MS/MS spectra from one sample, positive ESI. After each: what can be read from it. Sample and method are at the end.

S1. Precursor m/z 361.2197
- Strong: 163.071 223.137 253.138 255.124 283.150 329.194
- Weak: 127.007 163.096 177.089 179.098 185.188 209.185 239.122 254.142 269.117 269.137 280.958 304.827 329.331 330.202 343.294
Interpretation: C14H29N6O5+; most likely C14H28N6O5 as [M+H]+. No structure assigned. This scan alone may not settle the call. tR 222 s.
Peak formulas, by exact mass: 163.071 C5H11N2O4+; 163.096 C7H15O4+; 177.089 C7H9N6+; 269.137 C12H19N3O4+•; 283.150 C11H19N6O3+ (loss of C3H10O2); 329.194 C13H25N6O4+ (loss of CH4O); 330.202 C13H26N6O4+•
Possible structures for C14H28N6O5 [M+H]+ (probability): CCN(COC)c1nc(N(CO)COC)nc(N(COC)COC)n1 7%; COCN(COC)c1nc(N(C)CCO)nc(N(COC)COC)n1 3%; COCN(C)c1nc(N(CCO)COC)nc(N(COC)COC)n1 3%; COCN(C)c1nc(N(CCO)COC)nc(N(CCO)COC)n1 3%; other 84%

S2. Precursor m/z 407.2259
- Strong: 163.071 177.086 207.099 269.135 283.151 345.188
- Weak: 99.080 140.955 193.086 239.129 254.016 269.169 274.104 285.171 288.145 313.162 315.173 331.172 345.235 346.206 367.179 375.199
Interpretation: Tentative composition C15H31N6O7+. tR 218 s.
Peak formulas, by exact mass: 99.080 C6H11O+; 163.071 C5H11N2O4+; 177.086 C6H13N2O4+; 193.086 C11H13O3+; 269.135 C9H21N2O7+; 269.169 C10H25N2O6+; 274.104 C10H16N3O6+; 283.151 C10H23N2O7+; 313.162 C12H21N6O4+ (loss of C3H10O3); 331.172 C12H23N6O5+ (loss of C3H8O2); 345.188 C13H25N6O5+ (loss of C2H6O2); 346.206 C14H28N5O5+ (loss of CH3NO2); 375.199 C14H27N6O6+ (loss of CH4O)
Possible structures for C15H30N6O7 [M+H]+ (probability): COCOCN(COC)c1nc(N(CO)COC)nc(N(COC)COC)n1 26%; other 74%

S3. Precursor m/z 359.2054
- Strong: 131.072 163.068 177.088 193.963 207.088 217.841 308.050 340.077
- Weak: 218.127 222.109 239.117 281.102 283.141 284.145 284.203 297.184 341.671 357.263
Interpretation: Tentative composition C14H27N6O5+. This scan alone may not settle the call. tR 225 s.

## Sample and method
Sample origin: Homo sapiens
Instrument: maXis
Sample metadata: method: C18 reverse phase, ESI positive, maXis; material: saliva; clinical group: healthy, caries free; dentition stage: Primary; extract: methanol-water (4:1)
Study: Children Saliva
